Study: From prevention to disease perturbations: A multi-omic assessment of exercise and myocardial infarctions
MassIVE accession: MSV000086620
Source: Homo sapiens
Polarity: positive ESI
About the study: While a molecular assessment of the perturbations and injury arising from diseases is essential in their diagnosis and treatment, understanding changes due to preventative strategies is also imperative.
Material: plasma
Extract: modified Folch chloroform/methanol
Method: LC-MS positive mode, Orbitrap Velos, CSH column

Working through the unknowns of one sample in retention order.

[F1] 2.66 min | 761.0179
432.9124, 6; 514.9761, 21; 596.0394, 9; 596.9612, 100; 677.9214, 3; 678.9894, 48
Reads as salt cluster ion (C18H27O18Na10+). This scan alone may not settle the call. (p = 0.84)

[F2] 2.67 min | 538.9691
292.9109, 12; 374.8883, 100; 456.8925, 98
Likely inorganic or metal-containing ion. This scan alone may not settle the call. (p = 0.78)

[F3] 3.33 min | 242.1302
168.0573, 100 (C9H11ClN+ (C4H10O lost)); 186.0680, 45 (C9H13ClNO+ (piece *NC(C)C(O)c1cccc(Cl)c1)); 242.1305, 35 (C13H21ClNO+ precursor)
[M+H]+ of C13H20ClNO, probably threo-Dihydrobupropion, CC(NC(C)(C)C)C(O)c1cccc(Cl)c1. Likely class: Benzene and substituted derivatives. (p = 0.78).
Possible structures for C13H20ClNO [M+H]+ (probability): threo-Dihydrobupropion, CC(NC(C)(C)C)C(O)c1cccc(Cl)c1: 78%; not listed: 22%

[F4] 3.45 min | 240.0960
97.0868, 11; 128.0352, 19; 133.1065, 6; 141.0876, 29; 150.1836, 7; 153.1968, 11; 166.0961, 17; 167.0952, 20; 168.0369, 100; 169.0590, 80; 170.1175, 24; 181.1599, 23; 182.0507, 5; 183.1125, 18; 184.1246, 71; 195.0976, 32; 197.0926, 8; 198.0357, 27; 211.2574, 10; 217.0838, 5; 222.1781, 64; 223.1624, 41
Losses from the precursor: C2H2O3 to 166.0961.

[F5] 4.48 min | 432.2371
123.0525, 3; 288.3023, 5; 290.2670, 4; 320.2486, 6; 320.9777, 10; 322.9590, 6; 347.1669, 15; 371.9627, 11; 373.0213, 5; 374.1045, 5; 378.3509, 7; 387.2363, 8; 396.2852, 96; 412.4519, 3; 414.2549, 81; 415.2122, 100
Ion formula probably C24H34NO6+. Some main peaks are unassigned, so the spectrum may be mixed.

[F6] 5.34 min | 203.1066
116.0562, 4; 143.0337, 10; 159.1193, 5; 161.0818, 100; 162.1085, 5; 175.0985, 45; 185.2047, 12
Ion formula probably C13H15O2+. This scan alone may not settle the call. Some main peaks are unassigned, so the spectrum may be mixed.

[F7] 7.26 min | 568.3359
104.1067, 39 (C5H14NO+); 146.9817, 5 (C2H5NaO4P+); 509.2628, 100 (C25H43NaO7P+ (C3H9N lost)); 568.3365, 15 (C28H52NNaO7P+ precursor)
Ion C28H52NNaO7P+, likely [M+Na]+ of C28H52NO7P; structure open. Likely class: Glycerophospholipids. (p = 0.92)

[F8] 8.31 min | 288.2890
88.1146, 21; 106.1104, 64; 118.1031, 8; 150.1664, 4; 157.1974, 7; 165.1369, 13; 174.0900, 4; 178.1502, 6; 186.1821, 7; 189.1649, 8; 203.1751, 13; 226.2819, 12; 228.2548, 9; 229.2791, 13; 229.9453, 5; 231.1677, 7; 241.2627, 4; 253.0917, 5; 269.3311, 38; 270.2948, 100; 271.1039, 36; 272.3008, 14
Ion formula probably C17H38NO2+.

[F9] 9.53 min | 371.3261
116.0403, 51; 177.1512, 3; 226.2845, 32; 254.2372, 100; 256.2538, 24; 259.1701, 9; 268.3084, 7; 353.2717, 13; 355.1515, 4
Composition C21H43N2O3+; not identified further. This scan alone may not settle the call.

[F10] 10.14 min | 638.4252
97.1008, 5 (C7H13+); 102.0674, 13; 111.1170, 3; 117.0906, 10 (C6H13O2+); 124.0803, 10; 128.9538, 7; 131.0703, 7 (C6H11O3+); 133.0857, 100; 134.0892, 11; 175.0970, 6 (C8H15O4+); 177.1119, 36; 178.1155, 8; 184.0744, 5; 221.1376, 5; 265.1427, 3; 341.2054, 8; 449.2383, 4
Ion formula probably C35H60NO9+. (p = 0.52)

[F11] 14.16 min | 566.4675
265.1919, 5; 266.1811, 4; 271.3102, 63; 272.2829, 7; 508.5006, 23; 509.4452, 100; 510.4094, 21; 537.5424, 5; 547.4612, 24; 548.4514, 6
Ranked ion formulas (unconfirmed): C36H60N3O2+ (49% of fragment height).

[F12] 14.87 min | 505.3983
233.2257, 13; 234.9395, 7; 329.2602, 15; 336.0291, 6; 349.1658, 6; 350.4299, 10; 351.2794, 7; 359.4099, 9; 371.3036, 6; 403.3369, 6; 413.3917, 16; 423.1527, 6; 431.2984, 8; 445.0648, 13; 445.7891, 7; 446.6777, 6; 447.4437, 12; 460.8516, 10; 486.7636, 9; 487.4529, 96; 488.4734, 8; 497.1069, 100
Ion formula probably C30H53N2O4+. This scan alone may not settle the call. Some main peaks are unassigned, so the spectrum may be mixed.

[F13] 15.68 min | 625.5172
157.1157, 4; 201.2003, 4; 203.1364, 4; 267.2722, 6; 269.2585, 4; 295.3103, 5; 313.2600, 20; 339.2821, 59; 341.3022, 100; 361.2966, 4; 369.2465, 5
Composition C41H69O4+; not identified further. This scan alone may not settle the call.

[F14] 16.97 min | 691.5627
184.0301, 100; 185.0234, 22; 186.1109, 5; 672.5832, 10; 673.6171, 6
Ranked ion formulas (unconfirmed): C46H75O4+ (65% of fragment height).

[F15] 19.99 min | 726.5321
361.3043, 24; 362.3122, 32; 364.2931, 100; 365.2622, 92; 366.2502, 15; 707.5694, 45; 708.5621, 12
Ion formula probably C41H75NO7P+. The selected precursor is its M+2 isotope peak.

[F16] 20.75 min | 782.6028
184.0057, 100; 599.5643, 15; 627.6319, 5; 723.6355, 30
Ion formula probably C45H85NO7P+.

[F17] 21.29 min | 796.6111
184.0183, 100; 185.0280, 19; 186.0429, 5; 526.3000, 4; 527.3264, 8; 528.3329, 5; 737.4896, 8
Ion formula probably C46H85NO7P+. The selected precursor is its M+2 isotope peak.

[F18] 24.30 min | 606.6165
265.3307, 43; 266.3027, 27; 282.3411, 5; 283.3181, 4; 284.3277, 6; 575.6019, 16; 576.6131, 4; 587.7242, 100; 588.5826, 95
Ion formula probably C40H80NO2+. This scan alone may not settle the call. Some main peaks are unassigned, so the spectrum may be mixed.

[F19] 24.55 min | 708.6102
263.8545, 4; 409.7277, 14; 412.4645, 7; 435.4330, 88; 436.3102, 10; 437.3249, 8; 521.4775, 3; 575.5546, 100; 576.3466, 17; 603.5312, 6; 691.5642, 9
Composition C43H82NO6+; not identified further. This scan alone may not settle the call. Some main peaks are unassigned, so the spectrum may be mixed.

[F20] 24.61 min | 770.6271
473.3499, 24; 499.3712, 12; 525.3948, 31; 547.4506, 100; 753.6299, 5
Ion formula probably C48H84NO6+. This scan alone may not settle the call. Some main peaks are unassigned, so the spectrum may be mixed.

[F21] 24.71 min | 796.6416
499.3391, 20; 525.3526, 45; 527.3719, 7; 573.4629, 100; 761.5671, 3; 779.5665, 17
Ion formula probably C50H86NO6+. This scan alone may not settle the call. Some main peaks are unassigned, so the spectrum may be mixed.

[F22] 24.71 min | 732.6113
91.0539, 7 (C7H7+); 93.0696, 29 (C7H9+); 95.0852, 9 (C7H11+); 97.1009, 4 (C7H13+); 105.0445, 4; 109.1010, 8 (C8H13+); 121.1010, 23 (C9H13+); 123.1168, 5 (C9H15+); 131.0855, 5 (C10H11+); 135.1167, 5 (C10H15+); 137.1326, 4; 149.0961, 10 (C10H13O+); 161.1323, 7 (C12H17+); 184.0732, 6; 237.2211, 9 (C16H29O+); 239.2369, 6 (C16H31O+); 313.2732, 5 (C19H37O3+); 459.3465, 15 (C29H47O4+); 461.3622, 14 (C29H49O4+); 487.3774, 4 (C31H51O4+); 509.4556, 8 (C32H61O4+); 549.4868, 100 (C35H65O4+)
Ion C45H82NO6+, likely [M+NH4]+ of C45H78O6; structure open. Likely class: Glycerolipids. (p = 0.84)
